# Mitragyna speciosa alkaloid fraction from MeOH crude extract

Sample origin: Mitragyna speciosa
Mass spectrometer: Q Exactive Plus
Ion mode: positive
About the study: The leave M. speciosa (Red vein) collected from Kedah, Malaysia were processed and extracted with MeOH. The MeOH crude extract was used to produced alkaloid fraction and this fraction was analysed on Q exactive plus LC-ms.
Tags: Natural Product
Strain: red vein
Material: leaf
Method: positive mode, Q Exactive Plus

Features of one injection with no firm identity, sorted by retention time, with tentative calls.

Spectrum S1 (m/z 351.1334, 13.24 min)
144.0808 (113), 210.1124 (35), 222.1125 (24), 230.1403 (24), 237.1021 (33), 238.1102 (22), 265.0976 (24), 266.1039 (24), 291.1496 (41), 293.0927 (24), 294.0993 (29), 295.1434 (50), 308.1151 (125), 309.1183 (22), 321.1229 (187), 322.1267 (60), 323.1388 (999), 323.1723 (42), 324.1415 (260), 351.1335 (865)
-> Losses from the precursor: CO to 323.1388, CH2O to 321.1229. By mass alone: 144.0808 C10H10N+. Formula candidates: C20H19N2O4+, score 0.40. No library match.

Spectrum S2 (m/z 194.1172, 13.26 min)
58.0656 (145, C3H8N+), 71.9522 (78), 89.0599 (224), 93.0701 (12), 107.0492 (26, C7H7O+ (C4H9NO lost)), 107.0704 (20), 107.9598 (20), 109.9586 (21), 112.9784 (23), 128.0190 (16), 129.0206 (13), 130.9888 (46), 131.9744 (13), 133.0644 (11), 133.0859 (53), 135.0440 (546, C8H7O2+ (C3H9N lost)), 136.0476 (50), 136.0868 (12), 148.0393 (16), 151.0971 (13), 194.1175 (999, C11H16NO2+ precursor)
-> Tentative composition C11H16NO2+. The call may need more than this one scan. Estimated probability 0.81.
Possible structures (probability): 0.18 (4-carboxyphenyl)methyl-trimethylazanium, C[N+](C)(C)Cc1ccc(C(=O)O)cc1 as [M]+; 0.13 (3-carboxyphenyl)methyl-trimethylazanium, C[N+](C)(C)Cc1cccc(C(=O)O)c1 as [M]+; 0.04 1,3-Benzodioxolylbutanamine, CCC(N)Cc1ccc2c(c1)OCO2 as [M+H]+; 0.65 something else

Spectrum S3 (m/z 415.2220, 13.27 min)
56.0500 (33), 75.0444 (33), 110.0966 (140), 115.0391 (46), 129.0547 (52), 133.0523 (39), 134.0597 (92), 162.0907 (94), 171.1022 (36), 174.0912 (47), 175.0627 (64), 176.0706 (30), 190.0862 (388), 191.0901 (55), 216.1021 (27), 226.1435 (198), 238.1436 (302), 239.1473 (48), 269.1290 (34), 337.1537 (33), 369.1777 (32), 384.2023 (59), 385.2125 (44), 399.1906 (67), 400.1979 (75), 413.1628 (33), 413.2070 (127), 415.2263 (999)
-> Losses from the precursor: CH2O to 385.2125. By mass alone: 171.1022 C9H15O3+, 115.0391 C5H7O3+, 110.0966 C7H12N+, 75.0444 C3H7O2+, 56.0500 C3H6N+. Formula candidates: C23H31N2O5+, score 0.50. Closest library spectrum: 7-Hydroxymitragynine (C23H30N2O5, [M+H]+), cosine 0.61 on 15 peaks; too weak to name it.

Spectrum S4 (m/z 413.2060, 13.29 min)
75.0444 (27, C3H7O2+), 108.0810 (32, C7H10N+), 110.0964 (30, C7H12N+), 134.0600 (54, C8H8NO+), 150.0546 (35, C8H8NO2+), 162.0913 (68, C10H12NO+), 175.0627 (49, C10H9NO2+•), 190.0862 (274, C11H12NO2+), 192.1021 (26, C11H14NO2+), 204.1021 (33, C12H14NO2+), 210.1126 (36, C11H16NO3+), 216.1026 (65, C13H14NO2+), 224.1280 (64, C12H18NO3+), 226.1442 (48, C12H20NO3+), 236.1281 (71, C13H18NO3+), 238.1435 (69, C13H20NO3+), 253.0970 (144, C15H13N2O2+), 254.1002 (70), 269.1290 (64, C16H17N2O2+), 281.1277 (66, C17H17N2O2+), 282.1323 (49, C14H20NO5+), 306.1330 (29, C16H20NO5+), 334.1286 (32), 367.1654 (27, C21H23N2O4+ (C2H6O lost)), 368.1676 (29), 398.1829 (46, C22H26N2O5+•), 411.1541 (267), 413.2076 (999, C23H29N2O5+ precursor)
-> C23H29N2O5+; most likely C23H28N2O5 as [M+H]+. No structure assigned. Class: Corynanthean-type alkaloids. A better scan would help confirm this. Estimated probability 0.93.

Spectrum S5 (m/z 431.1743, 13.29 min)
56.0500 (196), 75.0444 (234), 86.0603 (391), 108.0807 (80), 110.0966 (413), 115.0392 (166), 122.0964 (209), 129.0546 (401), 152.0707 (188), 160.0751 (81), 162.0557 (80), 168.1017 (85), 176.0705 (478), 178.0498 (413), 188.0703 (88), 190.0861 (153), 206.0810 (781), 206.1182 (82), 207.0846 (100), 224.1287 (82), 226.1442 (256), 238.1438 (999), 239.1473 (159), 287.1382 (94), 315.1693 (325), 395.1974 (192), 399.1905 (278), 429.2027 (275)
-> Losses from the precursor: HCl to 395.1974. By mass alone: 122.0964 C8H12N+, 115.0392 C5H7O3+, 110.0966 C7H12N+, 108.0807 C7H10N+, 86.0603 C4H8NO+, 75.0444 C3H7O2+, 56.0500 C3H6N+. Formula candidates: C21H27N4O4S+, score 0.23. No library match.

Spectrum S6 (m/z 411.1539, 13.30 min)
108.0811 (51, C7H10N+), 126.0914 (52, C7H12NO+), 134.0599 (49, C8H8NO+), 162.0911 (92, C10H12NO+), 175.0627 (62, C10H9NO2+•), 190.0861 (412, C11H12NO2+), 204.1015 (61, C12H14NO2+), 210.1123 (76, C11H16NO3+), 215.0806 (49, C12H11N2O2+), 216.1018 (119, C13H14NO2+), 224.1280 (88, C12H18NO3+), 236.1282 (124, C13H18NO3+), 245.1280 (43, C14H17N2O2+), 253.0969 (372, C15H13N2O2+), 254.1007 (47), 281.1280 (186, C17H17N2O2+), 282.1348 (80), 305.1282 (73, C19H17N2O2+), 321.1586 (39, C20H21N2O2+ (C2H2O4 lost)), 333.1229 (102, C20H17N2O3+ (C2H6O3 lost)), 335.1367 (41), 344.1483 (45, C19H22NO5+ (C3HNO lost)), 349.1554 (47, C21H21N2O3+ (CH2O3 lost)), 367.1648 (105, C21H23N2O4+ (CO2 lost)), 381.1801 (43), 393.1439 (82, C22H21N2O5+ (H2O lost)), 398.1831 (103), 411.1539 (999, C22H23N2O6+ precursor)
-> Tentative composition C22H23N2O6+. A better scan would help confirm this. Estimated probability 0.78.

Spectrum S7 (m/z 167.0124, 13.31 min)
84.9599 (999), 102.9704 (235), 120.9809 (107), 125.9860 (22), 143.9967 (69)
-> Likely inorganic or metal-containing ion. Estimated probability 0.80.

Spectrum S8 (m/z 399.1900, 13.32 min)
75.0444 (57, C3H7O2+), 84.0811 (66, C5H10N+), 110.0964 (72, C7H12N+), 115.0391 (57, C5H7O3+), 129.0545 (44, C6H9O3+), 130.0652 (40, C9H8N+), 146.0597 (61, C9H8NO+), 158.0598 (146, C10H8NO+), 174.0550 (92, C10H8NO2+), 174.0910 (88, C11H12NO+), 176.0704 (183, C10H10NO2+), 200.0710 (56, C12H10NO2+), 202.0864 (41, C12H12NO2+), 210.1118 (71, C11H16NO3+), 226.1433 (99, C12H20NO3+), 229.0970 (47, C13H13N2O2+), 238.1437 (139, C13H20NO3+), 256.0958 (45, C15H14NO3+), 257.1275 (57, C15H17N2O2+), 267.1132 (59, C16H15N2O2+), 268.1541 (39, C14H22NO4+), 284.0912 (45, C16H14NO4+), 293.1638 (62, C19H21N2O+), 337.1541 (50, C20H21N2O3+ (C2H6O2 lost)), 369.1804 (99, C21H25N2O4+ (CH2O lost)), 383.1974 (104), 397.1749 (399), 399.1911 (999, C22H27N2O5+ precursor)
-> Tentative composition C22H27N2O5+. May be an in-source fragment. Estimated probability 0.69.
